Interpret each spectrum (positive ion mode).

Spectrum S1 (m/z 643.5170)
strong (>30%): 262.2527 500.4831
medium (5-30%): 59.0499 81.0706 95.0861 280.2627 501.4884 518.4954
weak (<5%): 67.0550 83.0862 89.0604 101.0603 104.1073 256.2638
Tentatively CCCCCCCCCC=CCCC=CC(O)C(COP(=O)(O)CCN)NC(=O)CCCCCCCCCCCCCCC or a related isomer (C36H71N2O5P, [M+H]+). Class: Sphingolipids. (p = 0.52). Retention time: 1874 s.
Fragment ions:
- 518.4954 = C34H64NO2+ loss of C2H8NO3P
- 500.4831 = C34H62NO+ loss of C2H10NO4P
- 262.2527 = C18H32N+
- 95.0861 = C7H11+
- 81.0706 = C6H9+
- 59.0499 = C3H7O+
Chance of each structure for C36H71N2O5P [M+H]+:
- 0.38 CCCCCCCCCC=CCCC=CC(O)C(COP(=O)(O)CCN)NC(=O)CCCCCCCCCCCCCCC
- 0.62 not listed

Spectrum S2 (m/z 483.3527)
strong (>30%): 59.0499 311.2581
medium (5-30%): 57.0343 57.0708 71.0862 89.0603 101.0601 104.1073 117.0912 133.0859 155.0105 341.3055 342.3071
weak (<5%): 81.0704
Likely PPG (8), CC(O)COC(C)COC(C)COC(C)COC(C)COC(C)COC(C)COC(C)CO or a close isomer (C24H50O9, [M+H]+). Class: Organooxygen compounds. (p = 0.81). Retention time: 1875 s.
Fragment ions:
- 341.3055 = C21H41O3+ loss of C3H10O6
- 133.0859 = C6H13O3+
- 117.0912 = C6H13O2+
- 101.0601 = C5H9O2+
- 89.0603 = C4H9O2+
- 81.0704 = C6H9+
- 71.0862 = C5H11+
- 59.0499 = C3H7O+
- 57.0708 = C4H9+
- 57.0343 = C3H5O+
Chance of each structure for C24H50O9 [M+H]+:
- 0.21 PPG (8), CC(O)COC(C)COC(C)COC(C)COC(C)COC(C)COC(C)COC(C)CO
- 0.13 CC(O)COC(C)COC(C)COC(C)COCC(C)OCC(C)OCC(C)OCC(C)O
- 0.66 not listed

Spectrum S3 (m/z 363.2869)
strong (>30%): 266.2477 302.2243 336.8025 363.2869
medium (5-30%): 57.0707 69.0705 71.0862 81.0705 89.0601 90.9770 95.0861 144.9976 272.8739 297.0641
By mass alone: 95.0861 C7H11+, 89.0601 C4H9O2+, 81.0705 C6H9+, 71.0862 C5H11+, 69.0705 C5H9+. Possible markers: 89.0601 (polyethylene glycol unit). Retention time: 1875 s.

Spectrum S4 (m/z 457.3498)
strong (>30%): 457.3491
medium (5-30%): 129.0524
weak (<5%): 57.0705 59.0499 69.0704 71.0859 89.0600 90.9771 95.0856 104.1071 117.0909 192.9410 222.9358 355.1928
Best ion formula, uncertain: C24H50NaO6+. Another ion of the same compound would help confirm this. (p = 0.73). Retention time: 1876 s.
Fragment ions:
- 457.3491 = C24H50NaO6+ (precursor)
- 129.0524 = C4H10NaO3+
- 117.0909 = C6H13O2+
- 95.0856 = C7H11+
- 71.0859 = C5H11+
- 69.0704 = C5H9+
- 59.0499 = C3H7O+
- 57.0705 = C4H9+

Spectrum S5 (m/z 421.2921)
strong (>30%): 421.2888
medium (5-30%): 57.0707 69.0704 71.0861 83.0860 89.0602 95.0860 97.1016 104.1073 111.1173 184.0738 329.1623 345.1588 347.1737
By mass alone: 111.1173 C8H15+, 104.1073 C5H14NO+, 97.1016 C7H13+, 95.0860 C7H11+, 89.0602 C4H9O2+, 83.0860 C6H11+, 71.0861 C5H11+, 69.0704 C5H9+. Possible markers: 104.1073 (choline), 89.0602 (polyethylene glycol unit). Retention time: 1877 s.

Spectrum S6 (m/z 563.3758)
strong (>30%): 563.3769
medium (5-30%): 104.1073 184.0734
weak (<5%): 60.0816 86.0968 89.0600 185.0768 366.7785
By mass alone: 104.1073 C5H14NO+, 86.0968 C5H12N+. Possible markers: 104.1073 (choline). Retention time: 1878 s.

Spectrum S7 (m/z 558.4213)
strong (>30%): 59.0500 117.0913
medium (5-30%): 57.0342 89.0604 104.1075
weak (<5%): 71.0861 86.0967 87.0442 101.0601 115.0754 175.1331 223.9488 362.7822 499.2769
Tentatively PPG (9), CC(O)COC(C)COC(C)COC(C)COC(C)COC(C)COC(C)COC(C)COC(C)CO (C27H56O10, [M+NH4]+). Class: Organooxygen compounds. (p = 0.57). Retention time: 1878 s.
Fragment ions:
- 175.1331 = C9H19O3+
- 117.0913 = C6H13O2+
- 115.0754 = C6H11O2+
- 89.0604 = C4H9O2+
- 71.0861 = C5H11+
- 59.0500 = C3H7O+
- 57.0342 = C3H5O+
Chance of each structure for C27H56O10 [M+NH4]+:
- 0.57 PPG (9), CC(O)COC(C)COC(C)COC(C)COC(C)COC(C)COC(C)COC(C)COC(C)CO
- 0.43 not listed

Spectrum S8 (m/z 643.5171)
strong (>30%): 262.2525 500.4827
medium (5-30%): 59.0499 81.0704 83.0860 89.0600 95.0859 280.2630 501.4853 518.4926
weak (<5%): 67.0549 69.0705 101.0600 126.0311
Tentatively CCCCCCCCCC=CCCC=CC(O)C(COP(=O)(O)CCN)NC(=O)CCCCCCCCCCCCCCC or a related isomer (C36H71N2O5P, [M+H]+). Retention time: 1879 s.

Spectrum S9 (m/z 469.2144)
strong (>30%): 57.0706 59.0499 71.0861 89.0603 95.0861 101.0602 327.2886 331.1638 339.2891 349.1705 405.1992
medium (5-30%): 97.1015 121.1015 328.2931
Losses from the precursor: CH2O2 + H2O to 405.1992. By mass alone: 121.1015 C9H13+, 101.0602 C5H9O2+, 97.1015 C7H13+, 95.0861 C7H11+, 89.0603 C4H9O2+, 71.0861 C5H11+, 59.0499 C3H7O+, 57.0706 C4H9+. Possible markers: 89.0603 (polyethylene glycol unit). Retention time: 1879 s.

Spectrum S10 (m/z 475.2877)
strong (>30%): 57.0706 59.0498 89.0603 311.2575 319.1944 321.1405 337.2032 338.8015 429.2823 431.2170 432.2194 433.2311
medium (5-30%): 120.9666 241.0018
By mass alone: 89.0603 C4H9O2+, 59.0498 C3H7O+, 57.0706 C4H9+. Possible markers: 89.0603 (polyethylene glycol unit). Retention time: 1879 s.

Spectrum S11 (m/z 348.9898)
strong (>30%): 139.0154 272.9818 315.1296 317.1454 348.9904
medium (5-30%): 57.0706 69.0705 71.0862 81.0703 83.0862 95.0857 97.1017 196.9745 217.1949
Likely Tris(1-chloro-2-propyl)phosphate, CC(CCl)OP(=O)(OC(C)CCl)OC(C)CCl or a close isomer (C9H18Cl3O4P, [M+Na]+). Class: Organic phosphoric acids and derivatives. (p = 0.72). Retention time: 1880 s.
Fragment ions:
- 348.9904 = C9H18Cl3NaO4P+ (precursor)
- 272.9818 = C6H13Cl2NaO4P+ loss of C3H5Cl
- 97.1017 = C7H13+
- 95.0857 = C7H11+
- 83.0862 = C6H11+
- 81.0703 = C6H9+
- 71.0862 = C5H11+
- 69.0705 = C5H9+
- 57.0706 = C4H9+
Chance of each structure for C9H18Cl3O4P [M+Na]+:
- 0.15 Tris(1-chloro-2-propyl)phosphate, CC(CCl)OP(=O)(OC(C)CCl)OC(C)CCl
- 0.04 Tris(3-chloropropyl) phosphate, O=P(OCCCCl)(OCCCCl)OCCCCl
- 0.81 not listed

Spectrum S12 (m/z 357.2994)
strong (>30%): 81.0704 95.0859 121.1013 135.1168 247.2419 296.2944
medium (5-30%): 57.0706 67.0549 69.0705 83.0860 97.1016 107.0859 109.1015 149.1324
The ion is C21H41O4+. Class: Glycerolipids. (p = 1.00). Retention time: 1882 s.
Fragment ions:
- 247.2419 = C18H31+ loss of C3H10O4
- 149.1324 = C11H17+
- 135.1168 = C10H15+
- 121.1013 = C9H13+
- 109.1015 = C8H13+
- 107.0859 = C8H11+
- 97.1016 = C7H13+
- 95.0859 = C7H11+
- 83.0860 = C6H11+
- 81.0704 = C6H9+
- 69.0705 = C5H9+
- 67.0549 = C5H7+
- 57.0706 = C4H9+

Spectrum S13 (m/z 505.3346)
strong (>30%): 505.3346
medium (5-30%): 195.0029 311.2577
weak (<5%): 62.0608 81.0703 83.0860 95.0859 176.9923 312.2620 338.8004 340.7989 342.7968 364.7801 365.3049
The ion is C24H50NaO9+. Another ion of the same compound would help confirm this. Retention time: 1882 s.

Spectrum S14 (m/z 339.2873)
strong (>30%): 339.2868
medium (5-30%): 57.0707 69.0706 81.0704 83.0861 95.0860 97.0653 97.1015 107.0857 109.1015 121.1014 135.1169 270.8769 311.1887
By mass alone: 135.1169 C10H15+, 121.1014 C9H13+, 109.1015 C8H13+, 107.0857 C8H11+, 97.1015 C7H13+, 97.0653 C6H9O+, 95.0860 C7H11+, 83.0861 C6H11+, 81.0704 C6H9+, 69.0706 C5H9+. Retention time: 1882 s.

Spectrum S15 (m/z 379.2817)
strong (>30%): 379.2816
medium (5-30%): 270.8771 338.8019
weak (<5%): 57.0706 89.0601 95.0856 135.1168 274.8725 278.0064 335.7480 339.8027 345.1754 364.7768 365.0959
Best ion formula, uncertain: C21H40NaO4+. A better scan would help confirm this. Retention time: 1882 s.

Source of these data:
Organism or sample type: Bathymodiolus puteoserpentis
Acquired on: Q Exactive
Preparation in this study: Gill tissue extracted for lipids and secondary metabolites; LC-MS/MS on a Q Exactive.
Material: gill tissue
Title: Bathymodiolus comp
Tags: metabolomics
